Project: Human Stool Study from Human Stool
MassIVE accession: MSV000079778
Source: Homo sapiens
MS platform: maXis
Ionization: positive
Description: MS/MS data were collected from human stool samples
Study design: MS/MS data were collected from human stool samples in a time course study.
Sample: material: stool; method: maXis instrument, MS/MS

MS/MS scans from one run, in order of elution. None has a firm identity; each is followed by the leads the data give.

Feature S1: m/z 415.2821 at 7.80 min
119.0868:100[C9H11+] 415.2786:25[C24H40NaO4+ precursor] 357.2753:22[C22H38NaO2+] 161.1331:21[C12H17+] 413.2652:21 120.0884:21 135.0799:14[C9H11O+] 163.1498:14 135.1180:12[C10H15+] 175.1471:11 105.0688:10 107.0866:10[C8H11+] 159.1194:10 155.0112:9 147.1164:9[C11H15+] 121.1028:9 133.1045:9 104.0622:8
Which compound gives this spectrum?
Tentatively ChenoDeoxyCholic acid, CC(CCC(=O)O)C1CCC2C3C(O)CC4CC(O)CCC4(C)C3CCC12C or a related isomer (C24H40O4, [M+Na]+). Confidence 0.56.

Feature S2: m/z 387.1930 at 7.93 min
175.0143:100 331.1285:59[C17H19N2O5+] 309.2558:18 275.0684:18[C13H11N2O5+] 147.1173:17[C11H15+] 145.1018:14[C11H13+] 159.1166:11[C12H15+] 332.1306:10 215.1799:9[C16H23+] 325.2521:9 231.0777:9[C12H11N2O3+] 173.1322:8[C13H17+] 177.0199:7 199.1446:7[C10H19N2O2+] 387.1925:7[C21H27N2O5+ precursor] 143.0858:6[C11H11+] 227.0489:6 133.1023:6[C10H13+]
What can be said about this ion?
Ion formula probably C21H27N2O5+. This scan alone may not settle the call. Confidence 0.69.

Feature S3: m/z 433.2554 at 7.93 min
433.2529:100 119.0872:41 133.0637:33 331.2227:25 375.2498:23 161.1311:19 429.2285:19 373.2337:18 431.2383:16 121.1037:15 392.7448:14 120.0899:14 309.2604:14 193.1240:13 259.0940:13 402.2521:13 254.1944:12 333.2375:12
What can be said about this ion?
Ion formula probably C23H38NaO6+. This scan alone may not settle the call.

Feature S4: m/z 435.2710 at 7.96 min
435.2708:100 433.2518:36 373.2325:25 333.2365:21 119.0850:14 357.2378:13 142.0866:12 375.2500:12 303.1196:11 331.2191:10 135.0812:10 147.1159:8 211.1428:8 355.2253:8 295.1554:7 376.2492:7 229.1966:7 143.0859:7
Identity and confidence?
Precursor loses C2H4O2 to 375.2500. Small ions: 143.0859 C11H11+.

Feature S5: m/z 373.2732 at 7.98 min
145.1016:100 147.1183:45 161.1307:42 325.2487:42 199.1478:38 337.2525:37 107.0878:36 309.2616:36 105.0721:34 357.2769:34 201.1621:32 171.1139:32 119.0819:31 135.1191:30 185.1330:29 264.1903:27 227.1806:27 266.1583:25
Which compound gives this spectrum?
Ion formula C24H37O3+; adduct and structure open. Much of the strong signal is not assigned to this ion.

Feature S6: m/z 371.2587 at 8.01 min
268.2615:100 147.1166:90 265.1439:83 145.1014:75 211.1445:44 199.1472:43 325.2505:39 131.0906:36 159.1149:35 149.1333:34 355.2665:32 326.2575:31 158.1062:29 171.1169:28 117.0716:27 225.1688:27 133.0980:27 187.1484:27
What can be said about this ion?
Ion formula probably C24H35O3+. Much of the strong signal is not assigned to this ion.

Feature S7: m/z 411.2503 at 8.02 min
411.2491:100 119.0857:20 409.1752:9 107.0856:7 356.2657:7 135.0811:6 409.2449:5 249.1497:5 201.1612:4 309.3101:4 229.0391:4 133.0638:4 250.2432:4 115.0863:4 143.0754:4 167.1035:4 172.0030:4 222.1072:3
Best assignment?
Ion formula C24H36NaO4+; adduct and structure open. This ion alone may not settle the call.

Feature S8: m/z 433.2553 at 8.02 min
119.0858:100[C9H11+] 433.2552:70[C23H38NaO6+ precursor] 135.0804:47[C9H11O+] 107.0872:42 373.2307:25 333.2371:18 120.0883:17 133.0638:16[C9H9O+] 331.2231:15[C19H32NaO3+] 133.1025:14[C10H13+] 375.2503:12 129.0552:12[C6H9O3+] 395.2985:11 145.0999:11 159.1187:11 147.1197:10 147.0374:10 357.2419:10
Identity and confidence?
Likely formula C23H38O6 ([M+Na]+, ion C23H38NaO6+). This scan alone may not settle the call. Confidence 0.79.

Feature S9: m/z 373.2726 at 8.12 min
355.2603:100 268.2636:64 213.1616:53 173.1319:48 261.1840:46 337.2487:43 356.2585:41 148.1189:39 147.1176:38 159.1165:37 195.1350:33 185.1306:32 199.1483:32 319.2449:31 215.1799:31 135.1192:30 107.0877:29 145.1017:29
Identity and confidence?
Ion formula C24H37O3+; adduct and structure open.

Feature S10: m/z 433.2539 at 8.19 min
119.0854:100[C9H11+] 433.2548:85[C23H38NaO6+ precursor] 135.0800:57[C9H11O+] 107.0863:34[C8H11+] 331.2228:32[C19H32NaO3+] 120.0898:20 375.2491:16[C21H36NaO4+] 373.2359:14[C21H34NaO4+] 357.2343:10 108.0912:9 153.0262:9 163.1442:9 135.1142:8 417.1565:8 121.0631:8[C6H10NaO+] 166.0390:8 130.0749:8 145.1014:7[C11H13+]
Identity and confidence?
Likely formula C23H38O6 ([M+Na]+, ion C23H38NaO6+). This scan alone may not settle the call. Confidence 0.79.

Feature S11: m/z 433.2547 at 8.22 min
433.2528:100[C23H38NaO6+ precursor] 119.0863:74[C9H11+] 135.0812:53[C9H11O+] 331.2239:37[C19H32NaO3+] 107.0868:18[C8H11+] 333.2423:17 120.0881:16 293.1333:14 375.2481:14[C21H36NaO4+] 149.0960:10[C10H13O+] 135.1193:9 307.1476:9 355.2212:9 373.2355:8[C21H34NaO4+] 175.0242:8[C6H7O6+] 131.0870:7 129.0534:6 91.0554:6[C7H7+]
Which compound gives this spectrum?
Likely formula C23H38O6 ([M+Na]+, ion C23H38NaO6+). This scan alone may not settle the call. Confidence 0.79.

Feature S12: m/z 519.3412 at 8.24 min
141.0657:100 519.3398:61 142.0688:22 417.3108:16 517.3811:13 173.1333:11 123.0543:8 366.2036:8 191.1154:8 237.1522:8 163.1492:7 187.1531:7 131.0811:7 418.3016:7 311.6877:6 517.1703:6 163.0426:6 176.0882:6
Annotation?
Small ions: 173.1333 C13H17+, 163.1492 C12H19+, 131.0811 C5H11N2O2+.

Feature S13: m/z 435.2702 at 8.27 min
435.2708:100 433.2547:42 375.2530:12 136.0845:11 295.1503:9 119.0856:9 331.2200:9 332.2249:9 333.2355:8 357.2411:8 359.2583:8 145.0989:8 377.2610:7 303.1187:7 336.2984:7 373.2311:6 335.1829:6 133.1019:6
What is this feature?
Ion formula probably C23H40NaO6+.

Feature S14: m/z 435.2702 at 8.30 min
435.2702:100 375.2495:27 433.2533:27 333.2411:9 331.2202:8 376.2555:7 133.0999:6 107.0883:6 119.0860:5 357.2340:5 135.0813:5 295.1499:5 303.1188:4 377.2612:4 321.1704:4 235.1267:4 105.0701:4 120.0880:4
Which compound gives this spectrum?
Ion formula probably C23H40NaO6+.

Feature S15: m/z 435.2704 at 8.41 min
435.2708:100[C23H40NaO6+ precursor] 333.2382:13[C19H34NaO3+] 357.2394:10 375.2481:10[C21H36NaO4+] 357.2752:7[C22H38NaO2+] 334.2430:6 431.2447:5 295.1523:4 135.0813:4[C9H11O+] 433.2572:3 119.0838:3 376.2478:3 413.2305:3 120.0884:3 415.2801:3 432.2466:3 303.1145:2 415.2378:2
Identity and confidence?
Ion formula probably C23H40NaO6+. Confidence 0.53.

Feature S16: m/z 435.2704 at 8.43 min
435.2691:100[C23H40NaO6+ precursor] 333.2387:13[C19H34NaO3+] 375.2498:9[C21H36NaO4+] 357.2354:7 119.0868:7[C9H11+] 433.2542:6 303.1174:6 373.2351:4 295.1508:4[C14H24NaO5+] 321.1672:4[C16H26NaO5+] 107.0856:3[C8H11+] 335.1858:3[C17H28NaO5+] 161.1368:3 331.2230:3[C19H32NaO3+] 413.2335:3 135.1145:3 376.2516:3 135.0832:2
Annotation?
Ion formula probably C23H40NaO6+. This scan alone may not settle the call. Confidence 0.76.

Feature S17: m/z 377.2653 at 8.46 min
357.2766:100 377.2652:85[C23H37O4+ precursor] 161.1319:73[C12H17+] 215.1786:65[C16H23+] 133.0991:39 147.1171:34[C11H15+] 149.1319:33[C11H17+] 175.1484:33[C13H19+] 135.1175:32[C10H15+] 173.1316:31[C13H17+] 261.1831:29[C17H25O2+] 121.1030:27 201.1631:27[C15H21+] 358.2797:26 109.1006:24[C8H13+] 145.1016:24[C11H13+] 181.1200:24 221.1495:21
Annotation?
Ion formula probably C23H37O4+. Confidence 0.79.

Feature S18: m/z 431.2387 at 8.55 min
195.1373:100[C12H19O2+] 431.2440:91[C23H36NaO6+ precursor] 119.0858:73[C9H11+] 135.0813:68[C9H11O+] 375.2444:54 105.0709:53[C8H9+] 131.0875:49 235.1678:48 333.2415:46 329.2019:41 185.1375:39 145.1035:38 165.0910:37[C10H13O2+] 103.0546:34[C8H7+] 107.0852:34[C8H11+] 151.0785:33 233.1499:32[C13H22NaO2+] 120.0912:32
What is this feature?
Ion formula probably C23H36NaO6+. Confidence 0.57.

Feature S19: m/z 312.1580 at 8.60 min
169.0648:100[C12H9O+] 227.0670:69 141.0688:32[C11H9+] 131.0480:29[C9H7O+] 170.0668:17 197.0604:16[C13H9O2+] 199.0751:15[C13H11O2+] 209.0536:12 134.0930:9 138.0876:9 141.0045:8 161.0588:8[C10H9O2+] 100.9867:7 137.0577:7 164.1068:7[C10H14NO+] 197.2128:7 186.9980:7 237.8976:7
Annotation?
Ion formula C19H22NO3+; adduct and structure open. This scan alone may not settle the call. Confidence 0.96.

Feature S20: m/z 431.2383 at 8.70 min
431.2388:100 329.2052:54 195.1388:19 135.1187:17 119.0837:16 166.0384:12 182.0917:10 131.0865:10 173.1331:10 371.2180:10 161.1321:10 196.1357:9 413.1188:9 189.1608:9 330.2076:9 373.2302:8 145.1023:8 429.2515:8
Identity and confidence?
Ion formula probably C23H36NaO6+.

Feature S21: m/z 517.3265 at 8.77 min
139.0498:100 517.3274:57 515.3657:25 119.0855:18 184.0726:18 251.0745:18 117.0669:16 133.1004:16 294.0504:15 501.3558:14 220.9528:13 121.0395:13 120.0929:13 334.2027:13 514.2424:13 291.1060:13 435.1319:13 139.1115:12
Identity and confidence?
Small ions: 119.0855 C9H11+.

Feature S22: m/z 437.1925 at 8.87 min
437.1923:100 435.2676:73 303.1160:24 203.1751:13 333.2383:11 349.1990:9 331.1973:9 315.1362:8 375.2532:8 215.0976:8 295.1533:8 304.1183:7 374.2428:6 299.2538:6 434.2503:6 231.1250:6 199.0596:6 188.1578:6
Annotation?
Ion formula probably C24H30NaO6+. This ion alone may not settle the call.

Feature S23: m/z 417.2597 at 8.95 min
119.0865:100[C9H11+] 133.0648:39[C9H9O+] 135.0802:23[C9H11O+] 417.2607:20[C23H38NaO5+ precursor] 137.0586:16 177.0917:13[C11H13O2+] 105.0722:12 95.0826:11 121.1008:11[C9H13+] 135.1171:11[C10H15+] 149.1319:11[C11H17+] 108.0887:10 163.1465:10 161.1308:10 145.0993:10 120.0912:9 265.1634:9 140.9976:9
What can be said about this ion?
Ion formula probably C23H38NaO5+. This scan alone may not settle the call. Confidence 0.76.

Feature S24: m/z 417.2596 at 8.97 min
119.0860:100[C9H11+] 417.2562:41 133.0653:37[C9H9O+] 135.0793:29 134.0679:26 107.0850:25[C8H11+] 120.0900:23 149.0949:22 315.2254:18 163.0748:18[C10H11O2+] 104.0620:16 151.0752:16[C9H11O2+] 313.1945:15 237.2212:14[C16H29O+] 149.1319:14[C11H17+] 145.0590:13 161.0944:13[C9H14NaO+] 92.0588:12
Which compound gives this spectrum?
Ion formula probably C23H38NaO5+. This scan alone may not settle the call. Confidence 0.76.

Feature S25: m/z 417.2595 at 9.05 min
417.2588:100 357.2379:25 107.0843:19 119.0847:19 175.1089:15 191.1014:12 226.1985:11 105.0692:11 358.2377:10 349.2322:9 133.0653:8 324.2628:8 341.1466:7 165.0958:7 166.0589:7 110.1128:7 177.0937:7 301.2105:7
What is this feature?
Ion formula probably C23H38NaO5+.
